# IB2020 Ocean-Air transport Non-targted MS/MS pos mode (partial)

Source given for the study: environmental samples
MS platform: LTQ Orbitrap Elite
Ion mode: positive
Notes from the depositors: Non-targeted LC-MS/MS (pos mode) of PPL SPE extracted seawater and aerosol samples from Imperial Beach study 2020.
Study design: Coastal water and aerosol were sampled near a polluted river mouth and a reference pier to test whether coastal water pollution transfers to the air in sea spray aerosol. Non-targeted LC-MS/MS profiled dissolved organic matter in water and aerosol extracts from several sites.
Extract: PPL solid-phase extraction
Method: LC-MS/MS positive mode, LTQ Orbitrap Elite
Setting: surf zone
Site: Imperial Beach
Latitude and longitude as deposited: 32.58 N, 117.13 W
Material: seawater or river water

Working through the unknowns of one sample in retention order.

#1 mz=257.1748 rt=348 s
257.1742 1.000 "C14H25O4+ (precursor)"
95.0851 0.408 "C7H11+ (loss of C7H14O4)"
81.0694 0.344 "C6H9+ (loss of C8H16O4)"
147.1165 0.337 "C11H15+ (loss of C3H10O4)"
165.1270 0.235 "C11H17O+ (loss of C3H8O3)"
211.1480 0.226
211.1107 0.184
201.1486 0.175 "C11H21O3+ (loss of C3H4O)"
197.1316 0.173
183.1371 0.165 "C11H19O2+ (loss of C3H6O2)"
85.0642 0.160 "C5H9O+ (loss of C9H16O3)"
137.1318 0.153 "C10H17+ (loss of C4H8O4)"
197.0951 0.144
229.1193 0.127
229.1571 0.126
239.1430 0.125
239.1057 0.120
67.0540 0.098 "C5H7+ (loss of C9H18O4)"
215.1051 0.098
201.0908 0.097
119.0851 0.094 "C9H11+ (loss of C5H14O4)"
183.1143 0.088
169.1003 0.084 "C13H13+ (loss of CH12O4)"
123.1162 0.079 "C9H15+ (loss of C5H10O4)"
215.1431 0.077
187.1119 0.076 "C13H15O+ (loss of CH10O3)"
107.0854 0.074 "C8H11+ (loss of C6H14O4)"
71.0492 0.070 "C4H7O+ (loss of C10H18O3)"
121.1010 0.067 "C9H13+ (loss of C5H12O4)"
213.1278 0.067
105.0699 0.065 "C8H9+ (loss of C6H16O4)"
229.0867 0.062
201.1279 0.061
109.1011 0.057 "C8H13+ (loss of C6H12O4)"
213.0920 0.054
199.1119 0.053
Call: Ion formula probably C14H25O4+. Estimated probability 0.84.

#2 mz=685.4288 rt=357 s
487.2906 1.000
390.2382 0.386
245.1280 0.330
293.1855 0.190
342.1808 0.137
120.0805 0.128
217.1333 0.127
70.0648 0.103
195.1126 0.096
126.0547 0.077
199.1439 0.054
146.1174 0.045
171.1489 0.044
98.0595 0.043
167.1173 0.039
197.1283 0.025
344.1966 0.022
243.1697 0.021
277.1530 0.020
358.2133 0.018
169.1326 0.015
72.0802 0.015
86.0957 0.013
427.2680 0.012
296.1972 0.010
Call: By mass alone: 126.0547 C6H8NO2+, 120.0805 C8H10N+, 70.0648 C4H8N+.

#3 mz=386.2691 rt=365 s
386.2677 1.000 "C24H36NO3+ (precursor)"
354.2416 0.032 "C23H32NO2+ (loss of CH4O)"
191.1425 0.020 "C13H19O+ (loss of C11H17NO2)"
208.1326 0.015 "C12H18NO2+ (loss of C12H18O)"
262.1794 0.015 "C16H24NO2+ (loss of C8H12O)"
159.1162 0.012 "C12H15+"
285.1683 0.012
276.1945 0.012 "C17H26NO2+ (loss of C7H10O)"
302.2108 0.011 "C19H28NO2+ (loss of C5H8O)"
355.2440 0.008
236.1631 0.006 "C14H22NO2+ (loss of C10H14O)"
286.2159 0.006 "C19H28NO+ (loss of C5H8O2)"
154.0862 0.005 "C8H12NO2+"
Call: Ion formula probably C24H36NO3+. Estimated probability 0.85.
